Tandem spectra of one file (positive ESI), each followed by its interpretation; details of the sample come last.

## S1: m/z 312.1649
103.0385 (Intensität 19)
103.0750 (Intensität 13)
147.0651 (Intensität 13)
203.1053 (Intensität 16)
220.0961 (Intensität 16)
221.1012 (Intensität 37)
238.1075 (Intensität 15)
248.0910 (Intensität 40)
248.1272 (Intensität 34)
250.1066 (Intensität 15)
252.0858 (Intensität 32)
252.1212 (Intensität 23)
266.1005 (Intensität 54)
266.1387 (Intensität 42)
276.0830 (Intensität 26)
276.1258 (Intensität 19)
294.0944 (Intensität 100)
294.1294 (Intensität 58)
Ion formula probably C12H26NO8+. This scan alone may not settle the call. Observed at 137 s.

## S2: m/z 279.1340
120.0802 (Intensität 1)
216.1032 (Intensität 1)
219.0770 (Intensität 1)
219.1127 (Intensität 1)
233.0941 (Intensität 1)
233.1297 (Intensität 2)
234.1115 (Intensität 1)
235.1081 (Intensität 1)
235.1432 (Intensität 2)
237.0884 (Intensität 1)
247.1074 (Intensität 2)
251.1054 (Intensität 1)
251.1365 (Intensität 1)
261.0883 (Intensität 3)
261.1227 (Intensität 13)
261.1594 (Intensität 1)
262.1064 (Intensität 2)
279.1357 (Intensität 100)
Losses from the precursor: NH3 to 262.1064, H2O to 261.1227, CH4O to 247.1074, CO2 to 235.1432. Candidate ion formulas, none certain: C14H19N2O4+ (42% of fragment height). If right, neutral C14H18N2O4, [M+H]+. If C14H19N2O4+: main product ions: 262.1064 C14H16NO4+, 261.1227 C14H17N2O3+, 247.1074 C13H15N2O3+, 235.1432 C13H19N2O2+, 234.1115 C13H16NO3+, 219.1127 C12H15N2O2+, 120.0802 C8H10N+. Observed at 142 s.

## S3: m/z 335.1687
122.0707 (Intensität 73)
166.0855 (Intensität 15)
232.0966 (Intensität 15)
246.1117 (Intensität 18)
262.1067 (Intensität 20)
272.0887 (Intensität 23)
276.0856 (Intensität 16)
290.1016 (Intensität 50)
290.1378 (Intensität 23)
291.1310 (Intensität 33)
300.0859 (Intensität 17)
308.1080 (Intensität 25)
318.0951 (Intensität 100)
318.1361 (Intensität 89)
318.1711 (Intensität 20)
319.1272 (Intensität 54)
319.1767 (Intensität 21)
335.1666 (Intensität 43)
Ion formula probably C13H28NaO8+. Another ion of the same compound would help confirm this. Much of the strong signal is not assigned to this ion. Observed at 142 s.

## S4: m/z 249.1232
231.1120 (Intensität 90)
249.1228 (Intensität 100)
The ion is C13H17N2O3+. This scan alone may not settle the call. (p = 0.94). Observed at 143 s.
Peak formulas, by exact mass: 231.1120: C13H15N2O2+ loss of H2O | 249.1228: C13H17N2O3+ precursor

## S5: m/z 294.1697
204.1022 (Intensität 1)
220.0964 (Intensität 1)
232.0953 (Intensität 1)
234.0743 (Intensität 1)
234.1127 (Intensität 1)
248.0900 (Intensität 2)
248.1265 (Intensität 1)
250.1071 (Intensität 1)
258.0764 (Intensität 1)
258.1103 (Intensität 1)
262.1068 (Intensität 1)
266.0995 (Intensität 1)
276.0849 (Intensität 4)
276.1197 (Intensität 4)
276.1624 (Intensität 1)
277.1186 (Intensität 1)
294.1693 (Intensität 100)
The ion is C16H24NO4+. Another ion of the same compound would help confirm this. Observed at 144 s.

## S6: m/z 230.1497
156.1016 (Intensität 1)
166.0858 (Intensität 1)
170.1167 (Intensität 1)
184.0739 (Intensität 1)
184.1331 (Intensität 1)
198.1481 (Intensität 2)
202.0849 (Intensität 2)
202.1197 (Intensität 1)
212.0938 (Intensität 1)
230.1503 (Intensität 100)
Low-mass fragments fit 170.1167 C9H16NO2+, 156.1016 C8H14NO2+. Observed at 145 s.

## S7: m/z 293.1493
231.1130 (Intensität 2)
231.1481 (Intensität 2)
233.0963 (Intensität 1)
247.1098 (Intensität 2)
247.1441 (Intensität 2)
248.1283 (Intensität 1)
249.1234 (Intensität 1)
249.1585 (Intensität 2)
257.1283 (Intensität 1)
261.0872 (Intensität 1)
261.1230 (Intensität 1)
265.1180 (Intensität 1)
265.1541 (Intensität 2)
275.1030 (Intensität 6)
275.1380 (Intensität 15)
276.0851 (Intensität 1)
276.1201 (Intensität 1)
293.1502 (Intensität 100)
Losses from the precursor: H2O to 275.1380, CO to 265.1541, CO2 to 249.1585, CH2O2 to 247.1441. Observed at 146 s.

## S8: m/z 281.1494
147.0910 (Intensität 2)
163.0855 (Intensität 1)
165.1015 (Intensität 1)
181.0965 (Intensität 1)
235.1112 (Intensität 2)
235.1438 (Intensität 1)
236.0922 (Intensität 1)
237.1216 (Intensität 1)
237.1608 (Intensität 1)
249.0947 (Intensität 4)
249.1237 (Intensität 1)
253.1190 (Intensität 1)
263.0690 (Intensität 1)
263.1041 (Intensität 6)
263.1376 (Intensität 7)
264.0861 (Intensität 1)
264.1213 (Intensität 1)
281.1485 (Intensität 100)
Ion formula probably C14H21N2O4+. Observed at 148 s.

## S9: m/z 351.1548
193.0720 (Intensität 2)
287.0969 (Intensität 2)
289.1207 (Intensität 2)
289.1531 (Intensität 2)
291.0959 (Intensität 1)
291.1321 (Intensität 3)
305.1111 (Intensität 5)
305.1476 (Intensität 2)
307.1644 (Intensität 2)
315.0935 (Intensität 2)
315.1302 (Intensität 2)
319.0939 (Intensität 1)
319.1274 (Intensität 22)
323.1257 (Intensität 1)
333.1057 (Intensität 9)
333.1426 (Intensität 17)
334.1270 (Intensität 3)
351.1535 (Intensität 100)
Ion formula probably C17H23N2O6+. (p = 0.75). Observed at 149 s.
Peak formulas, by exact mass: 289.1531: C16H21N2O3+ loss of CH2O3 | 291.0959: C14H15N2O5+ loss of C3H8O | 291.1321: C15H19N2O4+ loss of C2H4O2 | 305.1111: C15H17N2O5+ loss of C2H6O | 305.1476: C16H21N2O4+ loss of CH2O2 | 307.1644: C16H23N2O4+ loss of CO2 | 319.1274: C16H19N2O5+ loss of CH4O | 333.1426: C17H21N2O5+ loss of H2O | 334.1270: C17H20NO6+ loss of NH3 | 351.1535: C17H23N2O6+ precursor

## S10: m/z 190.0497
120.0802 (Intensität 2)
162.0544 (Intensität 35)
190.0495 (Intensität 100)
Tentatively Kynurenic acid, O=C(O)c1cc(=O)c2ccccc2[nH]1 (C10H7NO3, [M+H]+). (p = 0.61). Observed at 150 s.
Chance of each structure for C10H7NO3 [M+H]+: 0.61 Kynurenic acid, O=C(O)c1cc(=O)c2ccccc2[nH]1 | 0.05 8-hydroxy-2-quinolinecarboxylic acid, O=C(O)c1ccc2cccc(O)c2n1 | 0.34 something else
Peak formulas, by exact mass: 162.0544: C9H8NO2+ loss of CO | 190.0495: C10H8NO3+ precursor

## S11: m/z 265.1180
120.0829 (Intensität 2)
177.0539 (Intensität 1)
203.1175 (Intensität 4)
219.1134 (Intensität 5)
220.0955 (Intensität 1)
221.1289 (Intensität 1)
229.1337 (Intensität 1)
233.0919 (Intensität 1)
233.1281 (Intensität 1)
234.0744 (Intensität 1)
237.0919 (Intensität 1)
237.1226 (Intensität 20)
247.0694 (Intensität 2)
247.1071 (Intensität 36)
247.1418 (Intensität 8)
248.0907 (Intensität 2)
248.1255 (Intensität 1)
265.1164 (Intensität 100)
Likely formula C13H16N2O4 ([M+H]+, ion C13H17N2O4+). (p = 0.70). Observed at 151 s.
Peak formulas, by exact mass: 203.1175: C12H15N2O+ loss of CH2O3 | 220.0955: C12H14NO3+ loss of CH3NO | 237.1226: C12H17N2O3+ loss of CO | 247.1071: C13H15N2O3+ loss of H2O | 248.0907: C13H14NO4+ loss of NH3 | 265.1164: C13H17N2O4+ precursor

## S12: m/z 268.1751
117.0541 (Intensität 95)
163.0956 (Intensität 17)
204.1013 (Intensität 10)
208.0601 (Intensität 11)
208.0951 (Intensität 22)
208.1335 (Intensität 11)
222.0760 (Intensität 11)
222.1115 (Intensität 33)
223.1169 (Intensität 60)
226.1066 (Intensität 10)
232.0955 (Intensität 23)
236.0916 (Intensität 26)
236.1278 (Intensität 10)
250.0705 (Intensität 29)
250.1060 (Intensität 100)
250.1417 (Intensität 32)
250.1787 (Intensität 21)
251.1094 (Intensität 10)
The ion is C11H26NO6+. This scan alone may not settle the call. Observed at 153 s.

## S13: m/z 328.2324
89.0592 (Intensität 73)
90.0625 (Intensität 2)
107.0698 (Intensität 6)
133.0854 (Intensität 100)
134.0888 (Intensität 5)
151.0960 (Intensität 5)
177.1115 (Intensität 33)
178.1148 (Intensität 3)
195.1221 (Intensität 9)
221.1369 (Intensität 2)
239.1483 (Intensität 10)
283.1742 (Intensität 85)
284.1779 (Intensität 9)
Likely formula C14H30O7 ([M+NH4]+, ion C14H34NO7+). Likely class: Organooxygen compounds. (p = 0.90). Observed at 155 s.
Chance of each structure for C14H30O7 [M+NH4]+: 0.61 CCOCCOCCOCCOCCOCCOCCO | 0.39 something else
Peak formulas, by exact mass: 89.0592: C4H9O2+ | 107.0698: C4H11O3+ | 133.0854: C6H13O3+ | 151.0960: C6H15O4+ | 177.1115: C8H17O4+ | 195.1221: C8H19O5+ | 239.1483: C10H23O6+ loss of C4H11NO | 283.1742: C12H27O7+ loss of C2H7N

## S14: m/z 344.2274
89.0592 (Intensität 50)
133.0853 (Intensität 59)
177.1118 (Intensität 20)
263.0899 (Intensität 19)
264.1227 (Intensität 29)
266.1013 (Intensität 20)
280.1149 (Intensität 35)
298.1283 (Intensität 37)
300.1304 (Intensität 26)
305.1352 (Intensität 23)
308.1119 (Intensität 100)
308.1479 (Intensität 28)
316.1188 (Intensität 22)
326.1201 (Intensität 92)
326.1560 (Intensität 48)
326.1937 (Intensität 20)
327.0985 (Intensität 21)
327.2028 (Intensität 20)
Ion formula probably C14H34NO8+. This scan alone may not settle the call. Observed at 158 s.

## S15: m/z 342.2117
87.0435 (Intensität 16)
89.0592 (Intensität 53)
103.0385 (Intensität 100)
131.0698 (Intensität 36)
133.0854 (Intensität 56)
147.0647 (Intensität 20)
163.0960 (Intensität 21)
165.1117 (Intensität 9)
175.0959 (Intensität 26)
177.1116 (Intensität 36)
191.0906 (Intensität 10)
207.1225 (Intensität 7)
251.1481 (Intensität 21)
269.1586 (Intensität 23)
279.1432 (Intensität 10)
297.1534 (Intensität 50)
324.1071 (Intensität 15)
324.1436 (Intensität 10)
Tentatively CCOC(=O)COCCOCCOCCOCCOCCO or a related isomer (C14H28O8, [M+NH4]+). (p = 0.51). Observed at 160 s.
Chance of each structure for C14H28O8 [M+NH4]+: 0.42 CCOC(=O)COCCOCCOCCOCCOCCO | 0.58 something else
Peak formulas, by exact mass: 87.0435: C4H7O2+ | 89.0592: C4H9O2+ | 103.0385: C4H7O3+ | 131.0698: C6H11O3+ | 133.0854: C6H13O3+ | 147.0647: C6H11O4+ | 163.0960: C7H15O4+ | 165.1117: C7H17O4+ | 175.0959: C8H15O4+ | 177.1116: C8H17O4+ | 207.1225: C9H19O5+ | 251.1481: C11H23O6+ loss of C3H9NO2 | 269.1586: C11H25O7+ loss of C3H7NO | 279.1432: C12H23O7+ loss of C2H9NO | 297.1534: C12H25O8+ loss of C2H7N

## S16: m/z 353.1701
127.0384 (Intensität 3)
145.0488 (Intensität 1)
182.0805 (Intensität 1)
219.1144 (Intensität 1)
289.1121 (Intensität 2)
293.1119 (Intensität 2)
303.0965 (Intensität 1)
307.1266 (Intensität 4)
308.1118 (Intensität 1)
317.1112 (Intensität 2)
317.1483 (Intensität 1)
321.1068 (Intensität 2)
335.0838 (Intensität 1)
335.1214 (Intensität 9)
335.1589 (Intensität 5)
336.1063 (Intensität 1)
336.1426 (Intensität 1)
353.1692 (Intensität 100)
Losses from the precursor: H2O to 335.1589, C2H7N to 308.1118, C2H6O to 307.1266. Low-mass fragments fit 145.0488 C6H9O4+, 127.0384 C6H7O3+. Observed at 161 s.

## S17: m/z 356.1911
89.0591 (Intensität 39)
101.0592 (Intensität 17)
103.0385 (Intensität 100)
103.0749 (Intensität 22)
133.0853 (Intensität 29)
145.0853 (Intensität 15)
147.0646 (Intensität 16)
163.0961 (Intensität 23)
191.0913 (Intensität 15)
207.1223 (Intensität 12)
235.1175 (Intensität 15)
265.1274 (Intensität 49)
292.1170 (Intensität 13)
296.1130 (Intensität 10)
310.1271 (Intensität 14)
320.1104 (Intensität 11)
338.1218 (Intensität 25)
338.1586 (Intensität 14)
Tentatively CCOC(=O)COCCOCCOCCOCCOCC(=O)O or a related isomer (C14H26O9, [M+NH4]+). (p = 0.50). Observed at 162 s.
Chance of each structure for C14H26O9 [M+NH4]+: 0.38 CCOC(=O)COCCOCCOCCOCCOCC(=O)O | 0.62 something else
Peak formulas, by exact mass: 89.0591: C4H9O2+ | 101.0592: C5H9O2+ | 103.0385: C4H7O3+ | 103.0749: C5H11O2+ | 133.0853: C6H13O3+ | 145.0853: C7H13O3+ | 147.0646: C6H11O4+ | 163.0961: C7H15O4+ | 191.0913: C8H15O5+ | 207.1223: C9H19O5+ | 235.1175: C10H19O6+ | 265.1274: C11H21O7+ loss of C3H9NO2

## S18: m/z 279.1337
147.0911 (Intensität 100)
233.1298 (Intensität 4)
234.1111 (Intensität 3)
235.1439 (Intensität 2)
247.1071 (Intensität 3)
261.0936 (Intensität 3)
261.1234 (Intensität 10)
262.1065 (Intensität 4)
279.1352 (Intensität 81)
Losses from the precursor: C5H8O4 to 147.0911. Candidate ion formulas, none certain: C14H19N2O4+ (51% of fragment height). If right, neutral C14H18N2O4, [M+H]+. If C14H19N2O4+: assigned ions: 262.1065 C14H16NO4+, 147.0911 C9H11N2+. Observed at 166 s.

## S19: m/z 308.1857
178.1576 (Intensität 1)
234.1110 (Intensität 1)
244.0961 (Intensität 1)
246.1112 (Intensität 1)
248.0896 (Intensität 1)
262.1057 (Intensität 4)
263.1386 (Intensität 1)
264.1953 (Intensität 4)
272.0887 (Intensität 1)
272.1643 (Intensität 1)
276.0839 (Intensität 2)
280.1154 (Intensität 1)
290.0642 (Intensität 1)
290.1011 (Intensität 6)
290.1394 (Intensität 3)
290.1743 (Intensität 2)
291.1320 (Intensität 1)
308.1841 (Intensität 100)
Reads as metal adduct ion. This scan alone may not settle the call. (p = 0.78). Observed at 168 s.

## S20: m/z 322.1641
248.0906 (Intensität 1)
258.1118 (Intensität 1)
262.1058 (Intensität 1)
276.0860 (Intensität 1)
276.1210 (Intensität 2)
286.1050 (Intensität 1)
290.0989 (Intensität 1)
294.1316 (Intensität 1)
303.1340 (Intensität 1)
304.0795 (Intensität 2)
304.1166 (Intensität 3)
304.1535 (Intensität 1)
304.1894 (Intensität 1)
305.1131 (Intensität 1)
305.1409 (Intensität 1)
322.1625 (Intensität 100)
Losses from the precursor: H2O to 304.1535, C2H4 to 294.1316, C2H6O to 276.1210. Observed at 171 s.

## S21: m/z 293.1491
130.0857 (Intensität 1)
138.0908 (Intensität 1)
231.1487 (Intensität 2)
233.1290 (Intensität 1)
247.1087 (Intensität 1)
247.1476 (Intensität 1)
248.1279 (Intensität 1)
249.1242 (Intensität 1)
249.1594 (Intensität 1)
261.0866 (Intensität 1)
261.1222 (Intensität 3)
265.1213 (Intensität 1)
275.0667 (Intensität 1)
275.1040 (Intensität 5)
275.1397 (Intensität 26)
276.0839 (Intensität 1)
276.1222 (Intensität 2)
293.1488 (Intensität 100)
The ion is C15H21N2O4+. Observed at 171 s.

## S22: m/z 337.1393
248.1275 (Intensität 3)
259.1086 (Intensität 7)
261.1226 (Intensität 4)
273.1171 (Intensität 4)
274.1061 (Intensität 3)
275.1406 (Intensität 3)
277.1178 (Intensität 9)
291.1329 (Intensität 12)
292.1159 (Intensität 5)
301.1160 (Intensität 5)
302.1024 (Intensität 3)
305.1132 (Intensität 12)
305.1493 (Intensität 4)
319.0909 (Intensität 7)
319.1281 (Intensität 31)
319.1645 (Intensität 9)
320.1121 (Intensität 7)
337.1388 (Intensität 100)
Ion formula probably C16H21N2O6+. (p = 0.81). Observed at 173 s.
Peak formulas, by exact mass: 248.1275: C14H18NO3+ loss of C2H3NO3 | 261.1226: C14H17N2O3+ loss of C2H4O3 | 274.1061: C15H16NO4+ loss of CH5NO2 | 277.1178: C14H17N2O4+ loss of C2H4O2 | 291.1329: C15H19N2O4+ loss of CH2O2 | 292.1159: C15H18NO5+ loss of CH3NO | 319.1281: C16H19N2O5+ loss of H2O | 320.1121: C16H18NO6+ loss of NH3 | 337.1388: C16H21N2O6+ precursor

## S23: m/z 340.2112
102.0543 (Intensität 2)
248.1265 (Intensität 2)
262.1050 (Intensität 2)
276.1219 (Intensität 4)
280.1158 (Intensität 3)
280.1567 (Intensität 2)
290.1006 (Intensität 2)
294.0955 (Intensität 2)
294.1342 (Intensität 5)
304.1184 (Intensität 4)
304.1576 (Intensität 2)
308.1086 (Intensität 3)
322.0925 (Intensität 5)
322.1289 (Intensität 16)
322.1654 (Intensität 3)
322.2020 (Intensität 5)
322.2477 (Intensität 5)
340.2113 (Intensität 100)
Probably not a sample metabolite as such: calcium adduct ion, CaC12H34N3O5+. (p = 0.52). Observed at 174 s.

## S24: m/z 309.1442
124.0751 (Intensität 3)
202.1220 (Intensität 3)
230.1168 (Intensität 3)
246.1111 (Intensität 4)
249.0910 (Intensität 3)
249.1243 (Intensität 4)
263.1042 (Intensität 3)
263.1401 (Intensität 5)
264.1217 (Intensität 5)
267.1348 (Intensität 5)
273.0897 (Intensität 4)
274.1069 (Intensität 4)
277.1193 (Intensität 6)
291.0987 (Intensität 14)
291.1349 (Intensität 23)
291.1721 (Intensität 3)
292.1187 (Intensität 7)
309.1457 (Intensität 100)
Losses from the precursor: H2O + NH3 to 274.1069, CH3NO to 264.1217. Low-mass fragments fit 124.0751 C7H10NO+. Observed at 179 s.

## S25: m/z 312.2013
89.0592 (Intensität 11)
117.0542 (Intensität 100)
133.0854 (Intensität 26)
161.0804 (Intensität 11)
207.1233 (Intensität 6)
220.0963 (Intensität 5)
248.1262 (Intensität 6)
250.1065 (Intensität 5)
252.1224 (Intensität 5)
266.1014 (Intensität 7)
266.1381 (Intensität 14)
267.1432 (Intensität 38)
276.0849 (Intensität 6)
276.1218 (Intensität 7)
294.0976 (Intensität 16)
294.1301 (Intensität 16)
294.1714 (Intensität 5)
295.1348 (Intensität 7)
Likely formula C13H26O7 ([M+NH4]+, ion C13H30NO7+). This scan alone may not settle the call. (p = 0.91). Observed at 182 s.
Chance of each structure for C13H26O7 [M+NH4]+: 0.10 CCOCCOCCOCCOCCOCC(=O)OC | 0.90 something else
Peak formulas, by exact mass: 89.0592: C4H9O2+ | 117.0542: C5H9O3+ | 133.0854: C6H13O3+ | 161.0804: C7H13O4+ | 267.1432: C11H23O7+ loss of C2H7N

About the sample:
Source given for the study: environmental samples
Mass spectrometer: LTQ Orbitrap Elite
Study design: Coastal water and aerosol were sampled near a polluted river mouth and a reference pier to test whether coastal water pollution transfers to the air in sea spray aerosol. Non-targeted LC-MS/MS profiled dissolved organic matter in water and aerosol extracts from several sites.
Material: seawater or river water
Setting: surf zone
Method: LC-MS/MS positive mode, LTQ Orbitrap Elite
Extract: PPL solid-phase extraction
Latitude and longitude as deposited: 32.63 N, 117.14 W
Study: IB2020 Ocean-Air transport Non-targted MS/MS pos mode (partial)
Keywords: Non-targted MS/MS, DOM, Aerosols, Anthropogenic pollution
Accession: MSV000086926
